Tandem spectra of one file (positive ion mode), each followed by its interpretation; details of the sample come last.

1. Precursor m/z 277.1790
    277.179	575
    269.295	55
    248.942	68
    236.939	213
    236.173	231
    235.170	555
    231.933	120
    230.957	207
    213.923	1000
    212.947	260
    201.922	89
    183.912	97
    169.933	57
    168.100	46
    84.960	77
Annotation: Losses from the precursor: C2H2O to 235.170. The ion is C17H25O3+. A better scan would help confirm this. Some main peaks are unassigned, so the spectrum may be mixed. Retention time: 546 s.

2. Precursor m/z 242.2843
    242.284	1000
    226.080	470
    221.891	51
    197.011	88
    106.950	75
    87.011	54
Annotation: The ion is C16H36N+. Retention time: 540 s.

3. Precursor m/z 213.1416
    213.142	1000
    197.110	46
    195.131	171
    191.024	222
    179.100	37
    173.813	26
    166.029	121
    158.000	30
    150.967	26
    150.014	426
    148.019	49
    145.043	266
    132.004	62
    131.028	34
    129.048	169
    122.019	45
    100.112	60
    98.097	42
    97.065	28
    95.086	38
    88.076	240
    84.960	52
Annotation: Losses from the precursor: H2O to 195.131. Formula: undetermined. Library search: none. Retention time: 546 s.

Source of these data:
Acquired on: Q Exactive
Method: positive mode
Run type: blank
Project: Marine DOM Hawaii K-Bay Survey
Accession: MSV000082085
